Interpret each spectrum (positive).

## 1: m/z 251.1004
89.0602 [2] C4H9O2+
97.0652 [4] C6H9O+
103.0394 [2] C4H7O3+
107.0870 [1]
120.0810 [13] C8H10N+
121.0399 [9] C6H5N2O+
125.0977 [2]
139.0520 [6]
152.0321 [2] C5H7NNaO3+
166.0863 [21] C9H12NO2+
191.0710 [2]
207.1160 [5]
217.0972 [1]
225.0076 [1]
235.0746 [2]
235.0850 [2]
235.1076 [35]
251.1003 [100] C10H16N2NaO4+ (precursor)
Interpretation: C10H16N2NaO4+; most likely C10H16N2O4 as [M+Na]+. No structure assigned. Another ion of the same compound would help confirm this. Estimated probability 0.73. RT 0.8 min.

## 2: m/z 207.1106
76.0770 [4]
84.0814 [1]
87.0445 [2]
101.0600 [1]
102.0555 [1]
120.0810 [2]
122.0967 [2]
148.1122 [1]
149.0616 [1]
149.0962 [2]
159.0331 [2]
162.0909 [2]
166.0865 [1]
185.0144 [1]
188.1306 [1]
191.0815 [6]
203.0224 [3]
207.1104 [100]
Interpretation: Composition C9H16N2NaO2+; not identified further. Another ion of the same compound would help confirm this. RT 0.8 min.

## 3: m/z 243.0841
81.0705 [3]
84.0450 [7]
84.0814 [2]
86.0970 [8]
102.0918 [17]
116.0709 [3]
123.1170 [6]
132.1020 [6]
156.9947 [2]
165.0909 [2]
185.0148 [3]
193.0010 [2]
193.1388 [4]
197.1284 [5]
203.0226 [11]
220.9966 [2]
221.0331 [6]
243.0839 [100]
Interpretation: Small ions: 84.0814 C5H10N+, 84.0450 C4H6NO+, 81.0705 C6H9+. Often a marker: 84.0450 (glutamate or glutamine fragment); isomers are possible. No confident formula. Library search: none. RT 0.8 min.

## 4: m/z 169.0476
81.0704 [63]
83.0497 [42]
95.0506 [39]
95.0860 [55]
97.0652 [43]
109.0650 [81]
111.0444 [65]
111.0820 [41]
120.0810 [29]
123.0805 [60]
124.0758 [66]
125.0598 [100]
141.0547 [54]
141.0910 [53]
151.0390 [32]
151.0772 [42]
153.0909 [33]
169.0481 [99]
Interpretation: Small ions: 97.0652 C6H9O+, 83.0497 C5H7O+. No confident formula. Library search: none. RT 0.7 min.

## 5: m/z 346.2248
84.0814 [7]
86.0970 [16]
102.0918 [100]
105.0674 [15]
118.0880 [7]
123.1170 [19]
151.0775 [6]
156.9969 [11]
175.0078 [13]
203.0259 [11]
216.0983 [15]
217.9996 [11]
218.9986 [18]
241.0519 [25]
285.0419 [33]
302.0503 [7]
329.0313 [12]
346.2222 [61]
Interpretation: Small ions: 123.1170 C9H15+, 102.0918 C5H12NO+, 86.0970 C5H12N+, 84.0814 C5H10N+. Often a marker: 86.0970 (leucine or isoleucine immonium); isomers are possible. No confident formula. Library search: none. RT 0.7 min.

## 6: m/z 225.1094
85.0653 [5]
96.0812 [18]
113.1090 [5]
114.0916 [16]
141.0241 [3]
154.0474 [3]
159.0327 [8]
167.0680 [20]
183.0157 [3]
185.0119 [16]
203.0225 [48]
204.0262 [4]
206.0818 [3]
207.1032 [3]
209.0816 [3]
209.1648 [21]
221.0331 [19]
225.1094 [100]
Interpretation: C10H18NaO4+; most likely C10H18O4 as [M+Na]+. No structure assigned. RT 0.8 min.

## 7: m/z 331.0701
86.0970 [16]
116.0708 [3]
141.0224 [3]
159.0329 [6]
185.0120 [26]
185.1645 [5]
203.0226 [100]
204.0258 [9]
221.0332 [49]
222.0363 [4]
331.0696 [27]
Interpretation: Precursor loses C6H10O4 to 185.0120. Small ions: 86.0970 C5H12N+. Often a marker: 86.0970 (leucine or isoleucine immonium); isomers are possible. No confident formula. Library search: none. RT 0.7 min.

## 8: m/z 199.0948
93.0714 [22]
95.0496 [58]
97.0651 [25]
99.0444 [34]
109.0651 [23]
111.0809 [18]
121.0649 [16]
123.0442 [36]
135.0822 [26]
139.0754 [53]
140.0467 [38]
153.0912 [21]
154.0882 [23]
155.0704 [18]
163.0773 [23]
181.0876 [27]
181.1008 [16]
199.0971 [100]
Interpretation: Small ions: 155.0704 C8H11O3+, 123.0442 C7H7O2+, 121.0649 C8H9O+. No confident formula. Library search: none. RT 0.8 min.

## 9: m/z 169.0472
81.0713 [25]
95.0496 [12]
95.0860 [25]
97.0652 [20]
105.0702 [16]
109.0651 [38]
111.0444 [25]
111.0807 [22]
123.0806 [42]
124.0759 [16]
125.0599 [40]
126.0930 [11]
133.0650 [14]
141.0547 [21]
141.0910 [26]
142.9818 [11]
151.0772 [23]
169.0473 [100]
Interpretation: Small ions: 97.0652 C6H9O+. No confident formula. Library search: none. RT 0.8 min.

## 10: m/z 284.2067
89.0602 [57] C4H9O2+
133.0859 [49] C6H13O3+
134.0893 [4]
151.0964 [5] C6H15O4+
177.1120 [8]
195.1223 [4]
239.1486 [100] C10H23O6+
240.1520 [13]
Interpretation: [M+NH4]+ of C12H26O6; best candidate, uncertain: 3,6,9,12,15-Pentaoxaheptadecan-1-ol, CCOCCOCCOCCOCCOCCO. Class: Organooxygen compounds. Estimated probability 0.55. RT 0.9 min.
Candidates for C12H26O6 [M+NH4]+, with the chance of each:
3,6,9,12,15-Pentaoxaheptadecan-1-ol, CCOCCOCCOCCOCCOCCO 55%
other 45%

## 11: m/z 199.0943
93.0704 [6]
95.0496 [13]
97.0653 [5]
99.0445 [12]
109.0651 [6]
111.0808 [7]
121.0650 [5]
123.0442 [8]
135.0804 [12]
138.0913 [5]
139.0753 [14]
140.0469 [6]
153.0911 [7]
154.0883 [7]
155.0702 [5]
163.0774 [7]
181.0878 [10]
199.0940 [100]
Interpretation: Small ions: 155.0702 C8H11O3+, 123.0442 C7H7O2+. No confident formula. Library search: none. RT 0.7 min.

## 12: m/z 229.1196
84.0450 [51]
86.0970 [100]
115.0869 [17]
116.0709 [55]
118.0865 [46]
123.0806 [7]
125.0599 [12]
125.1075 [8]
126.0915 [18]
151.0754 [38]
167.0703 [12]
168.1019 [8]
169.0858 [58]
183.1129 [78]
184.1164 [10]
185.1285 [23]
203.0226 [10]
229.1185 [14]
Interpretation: Small ions: 126.0915 C7H12NO+, 125.1075 C7H13N2+, 125.0599 C7H9O2+, 123.0806 C8H11O+, 118.0865 C5H12NO2+, 116.0709 C5H10NO2+, 115.0869 C5H11N2O+, 86.0970 C5H12N+, 84.0450 C4H6NO+. Often a marker: 86.0970 (leucine or isoleucine immonium), 84.0450 (glutamate or glutamine fragment); isomers are possible. No confident formula. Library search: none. RT 0.8 min.

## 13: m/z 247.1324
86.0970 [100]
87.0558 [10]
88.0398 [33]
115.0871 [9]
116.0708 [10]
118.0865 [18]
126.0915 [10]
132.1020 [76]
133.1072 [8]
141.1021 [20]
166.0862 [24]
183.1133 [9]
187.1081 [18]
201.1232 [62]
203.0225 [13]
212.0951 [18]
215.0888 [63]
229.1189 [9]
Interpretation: Precursor loses H2O + NH3 to 212.0951. Small ions: 141.1021 C7H13N2O+, 126.0915 C7H12NO+, 115.0871 C5H11N2O+, 87.0558 C3H7N2O+, 86.0970 C5H12N+. Often a marker: 86.0970 (leucine or isoleucine immonium); isomers are possible. No confident formula. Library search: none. RT 0.8 min.

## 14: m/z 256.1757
81.0706 [4] C6H9+
86.0970 [4]
89.0602 [100] C4H9O2+
90.0646 [4]
111.0820 [3]
114.0916 [4]
123.1171 [8] C9H15+
133.0860 [72] C6H13O3+
134.0910 [7]
140.0701 [8]
151.0985 [6]
177.1122 [10] C8H17O4+
195.1258 [4]
197.1063 [5]
239.1129 [4]
239.1264 [5]
239.1487 [81] C10H23O6+
240.1565 [13]
Interpretation: Likely pentaethylene glycol, OCCOCCOCCOCCOCCO (C10H22O6, [M+NH4]+). Class: Organooxygen compounds. Estimated probability 0.88. RT 0.8 min.
Candidates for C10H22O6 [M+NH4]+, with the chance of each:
pentaethylene glycol, OCCOCCOCCOCCOCCO 88%
other 12%

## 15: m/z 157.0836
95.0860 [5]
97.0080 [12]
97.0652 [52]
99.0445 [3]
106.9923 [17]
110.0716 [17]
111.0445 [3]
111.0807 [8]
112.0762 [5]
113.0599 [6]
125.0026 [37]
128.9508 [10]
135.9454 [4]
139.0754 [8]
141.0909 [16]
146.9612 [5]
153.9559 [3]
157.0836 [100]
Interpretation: Tentative composition C6H14NaO3+. This spectrum alone may not be enough to confirm it. RT 0.8 min.

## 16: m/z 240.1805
89.0602 [46] C4H9O2+
107.0706 [5] C4H11O3+
128.0320 [5]
133.0860 [30]
151.0965 [5] C6H15O4+
177.1125 [6] C8H17O4+
195.1227 [100] C8H19O5+
196.1260 [10]
Interpretation: Likely 3,6,9,12-Tetraoxatetradecan-1-ol, CCOCCOCCOCCOCCO (C10H22O5, [M+NH4]+). Class: Organooxygen compounds. Estimated probability 0.73. RT 0.6 min.
Candidates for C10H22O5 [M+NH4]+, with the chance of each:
3,6,9,12-Tetraoxatetradecan-1-ol, CCOCCOCCOCCOCCO 73%
other 27%

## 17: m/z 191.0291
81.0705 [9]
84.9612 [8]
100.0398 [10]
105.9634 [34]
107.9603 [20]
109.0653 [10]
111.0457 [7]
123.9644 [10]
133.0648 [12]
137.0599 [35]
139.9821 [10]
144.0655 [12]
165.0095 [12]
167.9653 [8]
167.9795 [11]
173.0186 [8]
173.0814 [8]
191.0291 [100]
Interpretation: Precursor loses H2O to 173.0186. No confident formula. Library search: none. RT 0.8 min.

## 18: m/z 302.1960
81.0704 [6] C6H9+
84.0813 [4]
102.0917 [100] C5H12NO+
103.0949 [6]
123.1170 [27] C9H15+
124.1202 [3]
128.1070 [4]
302.1958 [69] C15H28NO5+ (precursor)
Interpretation: [M+H]+ of C15H27NO5; best candidate, uncertain: CC1(C)CC(OC(=O)CCC(=O)O)CC(C)(C)N1CCO. Estimated probability 0.66. RT 0.9 min.
Candidates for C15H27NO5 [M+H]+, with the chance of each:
CC1(C)CC(OC(=O)CCC(=O)O)CC(C)(C)N1CCO 66%
CC1(C)CC(O)CC(C)(C)N1CCOC(=O)CCC(=O)O 5%
CCON1C(C)(C)CC(OC(=O)CCC(=O)O)CC1(C)C 4%
CC(O)N1C(C)(C)CC(OC(=O)CCC(=O)O)CC1(C)C 3%
other 22%

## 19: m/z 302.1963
81.0704 [6] C6H9+
84.0814 [4] C5H10N+ tetrahydropyridinium (piperidine type)
86.0969 [4] C5H12N+
102.0917 [100] C5H12NO+
103.0950 [6]
123.1170 [27] C9H15+
124.1203 [3]
128.1071 [3]
151.0390 [6] C8H7O3+
302.1959 [68] C15H28NO5+ (precursor)
Interpretation: Likely CC1(C)CC(OC(=O)CCC(=O)O)CC(C)(C)N1CCO (C15H27NO5, [M+H]+). Estimated probability 0.71. RT 0.8 min.
Candidates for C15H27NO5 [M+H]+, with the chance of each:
CC1(C)CC(OC(=O)CCC(=O)O)CC(C)(C)N1CCO 71%
other 29%

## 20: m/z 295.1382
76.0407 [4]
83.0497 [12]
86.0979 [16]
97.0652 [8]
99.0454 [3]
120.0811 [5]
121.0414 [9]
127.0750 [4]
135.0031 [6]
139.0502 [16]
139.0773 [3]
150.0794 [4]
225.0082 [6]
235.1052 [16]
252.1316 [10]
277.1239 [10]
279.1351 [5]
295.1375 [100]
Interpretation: Small ions: 139.0502 C6H7N2O2+, 97.0652 C6H9O+, 83.0497 C5H7O+. No confident formula. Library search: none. RT 0.8 min.

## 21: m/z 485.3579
84.0823 [8]
102.0917 [100] C5H12NO+
103.0956 [4]
123.1185 [10]
128.1083 [4]
137.0198 [8] C2H5N2O5+
140.0699 [28] C7H10NO2+
184.1695 [35] C11H22NO+
185.1748 [6]
203.0257 [8]
203.0559 [8] C8H11O6+
258.1729 [4]
259.0542 [8]
265.0705 [23]
277.0639 [9]
302.2013 [13]
385.2742 [4]
485.3579 [88] C26H49N2O6+ (precursor)
Interpretation: [M+H]+ of C26H48N2O6; best candidate, uncertain: CC1(C)CC(OC(=O)CCC(=O)OC2CC(C)(C)N(CCO)C(C)(C)C2)CC(C)(C)N1CCO. Estimated probability 0.66. RT 0.8 min.
Candidates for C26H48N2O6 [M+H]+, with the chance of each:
CC1(C)CC(OC(=O)CCC(=O)OC2CC(C)(C)N(CCO)C(C)(C)C2)CC(C)(C)N1CCO 66%
CCON1C(C)(C)CC(OC(=O)CCC(=O)OC2CC(C)(C)N(OCC)C(C)(C)C2)CC1(C)C 4%
other 30%

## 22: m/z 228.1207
84.0449 [59] C4H6NO+
86.0969 [34] C5H12N+
115.0868 [34]
116.0708 [35] C5H10NO2+
118.0864 [56] C5H12NO2+
125.0599 [9] C7H9O2+
126.0914 [7] C7H12NO+
138.0913 [8] C8H12NO+
150.0912 [6] C9H12NO+
151.0753 [27] C9H11O2+
155.1178 [8]
167.0700 [12]
168.1017 [8] C9H14NO2+
169.0857 [40] C9H13O3+
183.1128 [100]
185.1284 [10]
211.1080 [13]
228.1204 [91] C9H19NNaO4+ (precursor)
Interpretation: Tentative composition C9H19NNaO4+. Another ion of the same compound would help confirm this. Estimated probability 0.75. RT 0.7 min.

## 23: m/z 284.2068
89.0602 [53] C4H9O2+
121.0398 [7]
133.0860 [51] C6H13O3+
134.0893 [4]
151.0965 [5] C6H15O4+
177.1120 [8]
183.1129 [7]
195.1228 [3]
239.1488 [100] C10H23O6+
240.1521 [13]
267.1346 [8]
Interpretation: [M+NH4]+ of C12H26O6; best candidate, uncertain: 3,6,9,12,15-Pentaoxaheptadecan-1-ol, CCOCCOCCOCCOCCOCCO. Class: Organooxygen compounds. Estimated probability 0.54. RT 0.8 min.
Candidates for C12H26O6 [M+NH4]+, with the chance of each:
3,6,9,12,15-Pentaoxaheptadecan-1-ol, CCOCCOCCOCCOCCOCCO 54%
other 46%

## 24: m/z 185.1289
98.0605 [7] C5H8NO+
100.0761 [7] C5H10NO+
125.0600 [4]
125.1076 [26] C7H13N2+
126.0915 [100] C7H12NO+
127.0949 [9]
143.1179 [14] C7H15N2O+
159.0329 [4]
185.1285 [24] C9H17N2O2+ (precursor)
Interpretation: C9H17N2O2+; most likely C9H16N2O2 as [M+H]+. No structure assigned. Estimated probability 0.81. RT 0.7 min.
Candidates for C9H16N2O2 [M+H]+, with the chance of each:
N-[3-(2-oxopyrrolidin-1-yl)propyl]acetamide, CC(=O)NCCCN1CCCC1=O 47%
other 53%

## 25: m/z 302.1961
81.0705 [5] C6H9+
84.0813 [5] C5H10N+
86.0970 [14] C5H12N+
102.0917 [100] C5H12NO+
103.0950 [5]
116.0711 [4]
123.0441 [3]
123.1170 [27] C9H15+
124.1203 [4]
128.1072 [5] C7H14NO+
132.1021 [3]
145.0497 [3]
151.0389 [9] C8H7O3+
162.0761 [5] C6H12NO4+
187.1440 [7]
202.1072 [16] C9H16NO4+
203.0524 [3]
302.1958 [91] C15H28NO5+ (precursor)
Interpretation: Tentative composition C15H28NO5+. Estimated probability 0.66. RT 0.7 min.
Candidates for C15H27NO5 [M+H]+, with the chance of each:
CC1(C)CC(O)CC(C)(C)N1CCOC(=O)CCC(=O)O 41%
CC1(C)CC(OC(=O)CCC(=O)O)CC(C)(C)N1CCO 8%
other 51%

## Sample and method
Listed for the study as a whole: Homo sapiens, environmental samples
Mass spectrometer: Orbitrap (Q-Exactive)
Study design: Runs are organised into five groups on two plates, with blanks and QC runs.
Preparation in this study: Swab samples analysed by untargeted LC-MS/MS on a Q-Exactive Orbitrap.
Run details: material: swab
